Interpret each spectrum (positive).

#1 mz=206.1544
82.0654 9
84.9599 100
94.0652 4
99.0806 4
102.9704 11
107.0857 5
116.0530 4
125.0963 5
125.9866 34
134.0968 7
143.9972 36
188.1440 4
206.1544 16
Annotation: Ion formula probably C13H20NO+. Much of the strong signal is not assigned to this ion. RT = 4.9 min

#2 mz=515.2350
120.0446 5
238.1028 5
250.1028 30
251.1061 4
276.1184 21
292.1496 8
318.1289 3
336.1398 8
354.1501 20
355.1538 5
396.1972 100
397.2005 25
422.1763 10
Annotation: [M+H]+ of C31H31FN2O4, probably CC(C)c1c(C(=O)Nc2ccccc2)c(-c2ccccc2)c(-c2ccc(F)cc2)n1CCC(O)CC(=O)O. Likely class: Pyrroles. Estimated probability 0.71. RT = 5.0 min.
Peaks:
- m/z 120.0446 C7H6NO+ from *C(=O)Nc1ccccc1
- m/z 238.1028 C16H13FN+
- m/z 250.1028 C17H13FN+
- m/z 276.1184 C19H15FN+
- m/z 292.1496 C20H19FN+
Chance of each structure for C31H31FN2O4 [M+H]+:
- CC(C)c1c(C(=O)Nc2ccccc2)c(-c2ccccc2)c(-c2ccc(F)cc2)n1CCC(O)CC(=O)O (0.71)
- other (0.29)

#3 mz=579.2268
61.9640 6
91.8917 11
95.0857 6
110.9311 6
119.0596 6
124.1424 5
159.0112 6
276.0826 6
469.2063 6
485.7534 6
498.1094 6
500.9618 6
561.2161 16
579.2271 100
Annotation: Composition C33H33FN2NaO5+; not identified further. Another ion of the same compound would help confirm this. RT = 5.0 min

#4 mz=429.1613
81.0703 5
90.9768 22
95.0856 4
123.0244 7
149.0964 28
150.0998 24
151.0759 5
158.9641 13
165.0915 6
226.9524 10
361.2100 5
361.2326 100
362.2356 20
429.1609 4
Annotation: Small ions: 165.0915 C10H13O2+, 151.0759 C9H11O2+, 149.0964 C10H13O+. No formula scored well. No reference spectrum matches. RT = 5.0 min

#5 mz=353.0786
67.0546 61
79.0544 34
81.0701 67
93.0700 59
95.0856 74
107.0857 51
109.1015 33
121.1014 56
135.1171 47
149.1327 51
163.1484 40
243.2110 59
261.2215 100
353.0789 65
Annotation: Small ions: 149.1327 C11H17+, 135.1171 C10H15+, 121.1014 C9H13+, 109.1015 C8H13+, 107.0857 C8H11+, 95.0856 C7H11+, 93.0700 C7H9+, 81.0701 C6H9+, 79.0544 C6H7+, 67.0546 C5H7+. No formula scored well. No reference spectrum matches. RT = 5.1 min

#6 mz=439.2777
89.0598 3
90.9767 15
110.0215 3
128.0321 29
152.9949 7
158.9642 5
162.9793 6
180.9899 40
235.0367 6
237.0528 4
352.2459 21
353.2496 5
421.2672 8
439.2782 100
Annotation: Likely formula C21H40N2O6 ([M+Na]+, ion C21H40N2NaO6+). Estimated probability 0.78. RT = 5.2 min.
Peaks:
- m/z 110.0215 C3H5NNaO2+
- m/z 128.0321 C3H7NNaO3+
- m/z 352.2459 C18H35NNaO4+ (loss of C3H5NO2)
- m/z 421.2672 C21H38N2NaO5+ (loss of H2O)
- m/z 439.2782 C21H40N2NaO6+ precursor

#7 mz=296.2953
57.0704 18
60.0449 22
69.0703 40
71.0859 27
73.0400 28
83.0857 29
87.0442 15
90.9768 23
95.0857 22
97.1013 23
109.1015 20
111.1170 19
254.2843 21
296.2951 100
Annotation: Likely formula C19H37NO ([M+H]+, ion C19H38NO+). Estimated probability 0.74. RT = 5.3 min.
Peaks:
- m/z 57.0704 C4H9+
- m/z 60.0449 C2H6NO+
- m/z 69.0703 C5H9+
- m/z 71.0859 C5H11+
- m/z 83.0857 C6H11+
- m/z 95.0857 C7H11+
- m/z 97.1013 C7H13+
- m/z 109.1015 C8H13+
- m/z 111.1170 C8H15+
- m/z 254.2843 C17H36N+ (loss of C2H2O)
- m/z 296.2951 C19H38NO+ precursor

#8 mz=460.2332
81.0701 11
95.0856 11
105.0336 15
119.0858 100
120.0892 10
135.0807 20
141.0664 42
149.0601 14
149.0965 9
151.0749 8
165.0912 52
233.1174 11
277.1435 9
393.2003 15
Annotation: Likely formula C25H30O7 ([M+NH4]+, ion C25H34NO7+). Estimated probability 0.76. RT = 5.3 min.
Peaks:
- m/z 81.0701 C6H9+
- m/z 95.0856 C7H11+
- m/z 105.0336 C7H5O+
- m/z 119.0858 C9H11+
- m/z 135.0807 C9H11O+
- m/z 149.0601 C9H9O2+
- m/z 149.0965 C10H13O+
- m/z 151.0749 C9H11O2+
- m/z 165.0912 C10H13O2+
- m/z 233.1174 C14H17O3+
- m/z 277.1435 C16H21O4+

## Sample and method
Species: Homo sapiens
MS platform: Q Exactive
Study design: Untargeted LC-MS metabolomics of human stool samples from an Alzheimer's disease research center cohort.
Material: stool
Data set: U19 Stanford ADRC Samples
